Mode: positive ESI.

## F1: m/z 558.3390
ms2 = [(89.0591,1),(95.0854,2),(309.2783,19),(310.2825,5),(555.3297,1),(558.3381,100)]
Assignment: Small ions: 95.0854 C7H11+, 89.0591 C4H9O2+. No formula scored well. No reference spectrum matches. Retention time: 523 s.

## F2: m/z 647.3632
ms2 = [(86.0962,44,"C5H12N+"),(173.1281,37,"C8H17N2O2+"),(175.0712,15,"C6H11N2O4+"),(183.1109,16,"C7H13N5O+•"),(201.1217,62),(203.0643,56,"C5H9N5O4+•"),(245.1847,14),(271.1273,15),(288.1548,13,"C12H22N3O5+"),(298.1399,14,"C13H20N3O5+"),(316.1488,49),(385.1718,100),(386.1739,24),(403.1801,67),(404.1830,11),(470.2607,10),(488.2736,14),(498.2576,24)]
Assignment: [M+H]+ of C28H50N6O11; a weak lead is CCC(C)C(NC(=O)C(CC(=O)O)NC(=O)C(N)CO)C(=O)NC(CO)C(=O)NC(CC(C)C)C(=O)NC(CC(C)C)C(=O)O or something close to it. Retention time: 250 s.

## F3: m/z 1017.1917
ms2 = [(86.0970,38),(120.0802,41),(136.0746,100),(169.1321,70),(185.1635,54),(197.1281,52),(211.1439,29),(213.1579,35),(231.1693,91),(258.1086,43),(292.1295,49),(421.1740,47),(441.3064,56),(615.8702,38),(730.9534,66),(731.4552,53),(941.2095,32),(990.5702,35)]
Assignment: Small ions: 120.0802 C8H10N+, 86.0970 C5H12N+. No formula scored well. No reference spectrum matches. Retention time: 316 s.

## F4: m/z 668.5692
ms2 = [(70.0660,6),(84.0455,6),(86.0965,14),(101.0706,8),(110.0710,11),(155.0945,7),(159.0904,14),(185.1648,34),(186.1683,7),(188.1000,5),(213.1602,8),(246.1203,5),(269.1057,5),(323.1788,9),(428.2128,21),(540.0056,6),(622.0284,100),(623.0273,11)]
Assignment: Small ions: 110.0710 C5H8N3+, 101.0706 C4H9N2O+, 86.0965 C5H12N+, 70.0660 C4H8N+. No formula scored well. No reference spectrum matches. Retention time: 269 s.

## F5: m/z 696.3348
ms2 = [(143.1170,19,"C7H15N2O+"),(159.0909,100,"C10H11N2+"),(171.1124,38,"C8H15N2O2+"),(228.1337,30,"C10H18N3O3+"),(260.1398,24,"C14H18N3O2+"),(284.1591,14),(288.1326,18),(311.1678,25,"C9H23N6O6+"),(327.1470,15),(329.1792,43),(351.1332,67),(352.1362,21),(368.1600,55),(416.1887,14,"C15H26N7O7+"),(469.2541,14),(487.2667,26),(497.2469,23,"C24H37N2O9+"),(696.3326,30,"C34H46N7O9+ precursor")]
Assignment: [M+H]+ of C34H45N7O9; a weak lead is CC(NC(=O)C(N)C(C)C)C(=O)NCC(=O)NC(C(=O)NC(Cc1c[nH]c2ccccc12)C(=O)NC(Cc1ccc(O)cc1)C(=O)O)C(C)O or something close to it. Retention time: 229 s.
Possible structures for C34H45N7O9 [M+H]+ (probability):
  CC(NC(=O)C(N)C(C)C)C(=O)NCC(=O)NC(C(=O)NC(Cc1c[nH]c2ccccc12)C(=O)NC(Cc1ccc(O)cc1)C(=O)O)C(C)O: 0.41
  not listed: 0.59

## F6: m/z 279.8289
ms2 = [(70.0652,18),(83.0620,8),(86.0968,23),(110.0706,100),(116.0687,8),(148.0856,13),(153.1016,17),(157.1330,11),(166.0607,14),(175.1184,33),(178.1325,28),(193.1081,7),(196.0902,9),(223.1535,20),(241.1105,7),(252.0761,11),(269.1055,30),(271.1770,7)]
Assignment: Small ions: 70.0652 C4H8N+. No formula scored well. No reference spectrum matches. Retention time: 204 s.

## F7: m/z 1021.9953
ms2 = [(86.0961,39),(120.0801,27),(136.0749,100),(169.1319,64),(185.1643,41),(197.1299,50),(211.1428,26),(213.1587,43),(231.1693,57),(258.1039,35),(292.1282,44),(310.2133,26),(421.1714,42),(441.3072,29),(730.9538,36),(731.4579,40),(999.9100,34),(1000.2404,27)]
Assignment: Small ions: 120.0801 C8H10N+, 86.0961 C5H12N+. No formula scored well. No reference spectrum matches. Retention time: 317 s.

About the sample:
Source given for the study: food metagenome
Acquired on: maXis
Preparation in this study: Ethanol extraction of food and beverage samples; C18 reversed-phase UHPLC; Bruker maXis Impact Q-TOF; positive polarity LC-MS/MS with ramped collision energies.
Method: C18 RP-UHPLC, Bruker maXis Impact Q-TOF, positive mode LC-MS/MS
Material: food and beverage
Extract: ethanol
Project: Global Foodomics dataset 3500
